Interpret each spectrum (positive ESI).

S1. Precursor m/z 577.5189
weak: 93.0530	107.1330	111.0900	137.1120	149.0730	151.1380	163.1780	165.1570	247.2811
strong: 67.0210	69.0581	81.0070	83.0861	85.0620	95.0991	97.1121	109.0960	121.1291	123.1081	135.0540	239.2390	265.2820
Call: Ion formula C37H69O4+; adduct and structure open. This scan alone may not settle the call. It comes off at 44.3 min.

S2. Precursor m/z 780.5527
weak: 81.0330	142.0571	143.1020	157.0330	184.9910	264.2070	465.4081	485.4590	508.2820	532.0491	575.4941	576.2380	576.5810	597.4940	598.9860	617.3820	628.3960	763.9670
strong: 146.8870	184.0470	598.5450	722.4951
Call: Best ion formula, uncertain: C44H79NO8P+. This scan alone may not settle the call. It comes off at 44.3 min.

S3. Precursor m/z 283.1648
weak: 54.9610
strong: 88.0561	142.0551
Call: Best ion formula, uncertain: C14H23N2O4+. This scan alone may not settle the call. Some main peaks are unassigned, so the spectrum may be mixed. It comes off at 44.3 min.

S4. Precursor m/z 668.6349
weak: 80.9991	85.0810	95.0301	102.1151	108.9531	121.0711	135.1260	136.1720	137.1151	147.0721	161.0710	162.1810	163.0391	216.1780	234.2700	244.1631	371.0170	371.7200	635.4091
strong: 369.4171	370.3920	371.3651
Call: Best ion formula, uncertain: C45H82NO2+. This scan alone may not settle the call. Some main peaks are unassigned, so the spectrum may be mixed. It comes off at 44.2 min.

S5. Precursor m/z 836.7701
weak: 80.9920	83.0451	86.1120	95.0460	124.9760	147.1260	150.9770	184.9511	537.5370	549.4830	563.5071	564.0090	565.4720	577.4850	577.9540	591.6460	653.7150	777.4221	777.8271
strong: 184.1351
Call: Best ion formula, uncertain: C52H102NO6+. Some main peaks are unassigned, so the spectrum may be mixed. It comes off at 44.3 min.

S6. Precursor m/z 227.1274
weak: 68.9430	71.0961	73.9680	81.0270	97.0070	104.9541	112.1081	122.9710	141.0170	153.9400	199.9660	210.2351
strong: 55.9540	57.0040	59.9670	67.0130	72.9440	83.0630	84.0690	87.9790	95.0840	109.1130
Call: Best ion formula, uncertain: C12H19O4+. This scan alone may not settle the call. Some main peaks are unassigned, so the spectrum may be mixed. It comes off at 44.3 min.

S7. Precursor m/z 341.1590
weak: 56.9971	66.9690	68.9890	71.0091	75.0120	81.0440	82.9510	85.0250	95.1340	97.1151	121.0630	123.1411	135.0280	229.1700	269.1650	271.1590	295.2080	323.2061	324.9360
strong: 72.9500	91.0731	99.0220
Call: No confident match or formula. It comes off at 44.3 min.

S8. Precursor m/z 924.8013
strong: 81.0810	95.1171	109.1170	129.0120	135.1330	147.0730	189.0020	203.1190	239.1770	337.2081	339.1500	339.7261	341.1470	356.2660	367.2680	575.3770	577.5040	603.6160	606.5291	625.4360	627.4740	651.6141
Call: Best ion formula, uncertain: C57H107NNaO6+. Another ion of the same compound would help confirm this. Some main peaks are unassigned, so the spectrum may be mixed. It comes off at 44.2 min.

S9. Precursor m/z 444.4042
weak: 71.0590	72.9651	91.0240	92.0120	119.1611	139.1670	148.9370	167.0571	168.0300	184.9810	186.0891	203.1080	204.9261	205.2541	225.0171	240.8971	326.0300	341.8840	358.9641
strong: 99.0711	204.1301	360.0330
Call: Ion formula C26H54NO4+; adduct and structure open. This scan alone may not settle the call. Some main peaks are unassigned, so the spectrum may be mixed. It comes off at 44.3 min.

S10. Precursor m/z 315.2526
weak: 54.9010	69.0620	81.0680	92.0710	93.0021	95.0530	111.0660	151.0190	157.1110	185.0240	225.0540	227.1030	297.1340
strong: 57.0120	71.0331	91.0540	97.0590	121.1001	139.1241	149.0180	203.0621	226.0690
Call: Not annotated. It comes off at 44.3 min.

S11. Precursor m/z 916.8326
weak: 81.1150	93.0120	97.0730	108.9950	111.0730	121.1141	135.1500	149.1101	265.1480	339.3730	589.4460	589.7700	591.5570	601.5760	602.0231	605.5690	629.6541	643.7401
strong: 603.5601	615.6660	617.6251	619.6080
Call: Best ion formula, uncertain: C58H110NO6+. It comes off at 44.2 min.

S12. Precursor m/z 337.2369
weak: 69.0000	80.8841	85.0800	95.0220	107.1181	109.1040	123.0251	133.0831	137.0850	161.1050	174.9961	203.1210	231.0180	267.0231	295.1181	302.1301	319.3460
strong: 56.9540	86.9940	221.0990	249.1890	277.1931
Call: Best ion formula, uncertain: C20H33O4+. This scan alone may not settle the call. Some main peaks are unassigned, so the spectrum may be mixed. It comes off at 44.3 min.

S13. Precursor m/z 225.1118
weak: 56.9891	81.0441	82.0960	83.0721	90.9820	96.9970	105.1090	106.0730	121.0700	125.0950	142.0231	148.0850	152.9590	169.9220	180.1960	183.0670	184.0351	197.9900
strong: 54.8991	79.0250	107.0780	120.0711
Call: Best ion formula, uncertain: C12H17O4+. This scan alone may not settle the call. Some main peaks are unassigned, so the spectrum may be mixed. It comes off at 44.3 min.

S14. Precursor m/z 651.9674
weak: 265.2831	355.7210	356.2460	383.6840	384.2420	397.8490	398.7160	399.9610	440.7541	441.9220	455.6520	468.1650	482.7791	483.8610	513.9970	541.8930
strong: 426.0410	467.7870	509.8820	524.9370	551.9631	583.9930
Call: Likely inorganic or metal-containing ion. Estimated probability 0.65. It comes off at 44.3 min.

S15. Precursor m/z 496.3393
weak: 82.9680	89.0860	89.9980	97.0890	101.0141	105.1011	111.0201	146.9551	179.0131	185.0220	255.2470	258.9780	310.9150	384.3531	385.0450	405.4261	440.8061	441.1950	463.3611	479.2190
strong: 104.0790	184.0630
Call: Best ion formula, uncertain: C24H51NO7P+. This scan alone may not settle the call. It comes off at 44.3 min.

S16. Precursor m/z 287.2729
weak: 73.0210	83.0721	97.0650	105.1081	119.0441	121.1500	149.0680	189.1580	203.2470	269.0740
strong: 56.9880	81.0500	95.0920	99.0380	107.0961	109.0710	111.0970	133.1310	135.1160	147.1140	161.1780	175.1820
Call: Unknown. It comes off at 44.3 min.

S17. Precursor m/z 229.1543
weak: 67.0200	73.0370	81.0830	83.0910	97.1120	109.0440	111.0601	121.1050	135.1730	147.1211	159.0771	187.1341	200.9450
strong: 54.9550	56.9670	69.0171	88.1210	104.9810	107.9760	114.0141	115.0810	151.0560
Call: Best ion formula, uncertain: C11H21N2O3+. This scan alone may not settle the call. Some main peaks are unassigned, so the spectrum may be mixed. It comes off at 44.3 min.

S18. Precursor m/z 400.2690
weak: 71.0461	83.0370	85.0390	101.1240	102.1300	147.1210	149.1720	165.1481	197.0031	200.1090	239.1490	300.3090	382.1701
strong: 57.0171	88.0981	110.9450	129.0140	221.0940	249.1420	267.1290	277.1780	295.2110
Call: Best ion formula, uncertain: C21H38NO6+. Some main peaks are unassigned, so the spectrum may be mixed. It comes off at 44.3 min.

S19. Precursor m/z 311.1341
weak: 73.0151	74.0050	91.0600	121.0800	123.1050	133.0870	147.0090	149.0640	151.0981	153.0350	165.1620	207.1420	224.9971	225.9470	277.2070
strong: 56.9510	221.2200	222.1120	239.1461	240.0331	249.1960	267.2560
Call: Likely siloxane background ion. This scan alone may not settle the call. Estimated probability 0.93. It comes off at 44.3 min.

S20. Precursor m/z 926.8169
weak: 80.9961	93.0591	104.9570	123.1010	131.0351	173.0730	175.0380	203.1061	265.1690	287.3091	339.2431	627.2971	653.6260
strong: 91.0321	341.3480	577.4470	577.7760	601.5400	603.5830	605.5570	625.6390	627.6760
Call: Best ion formula, uncertain: C59H108NO6+. It comes off at 44.3 min.

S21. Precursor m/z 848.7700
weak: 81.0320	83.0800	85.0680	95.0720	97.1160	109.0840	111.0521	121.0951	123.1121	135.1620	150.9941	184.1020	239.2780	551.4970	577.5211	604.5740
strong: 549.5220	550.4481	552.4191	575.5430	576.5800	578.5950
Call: Best ion formula, uncertain: C53H102NO6+. It comes off at 44.3 min.

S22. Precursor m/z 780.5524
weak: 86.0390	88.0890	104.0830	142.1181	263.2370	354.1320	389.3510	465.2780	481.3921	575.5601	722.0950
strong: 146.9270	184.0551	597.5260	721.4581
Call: Best ion formula, uncertain: C44H79NO8P+. This scan alone may not settle the call. Some main peaks are unassigned, so the spectrum may be mixed. It comes off at 44.3 min.

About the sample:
Organism: Homo sapiens
Instrument: Orbitrap Eclipse
Study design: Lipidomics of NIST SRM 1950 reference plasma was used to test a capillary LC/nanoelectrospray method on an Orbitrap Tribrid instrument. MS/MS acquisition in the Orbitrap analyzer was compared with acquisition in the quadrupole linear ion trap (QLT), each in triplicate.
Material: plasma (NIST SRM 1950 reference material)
Method: MS/MS in quadrupole linear ion trap
Study: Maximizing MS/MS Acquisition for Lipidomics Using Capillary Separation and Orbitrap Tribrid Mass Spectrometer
Keywords: lipidomics, nanoLC, tribrid instrument
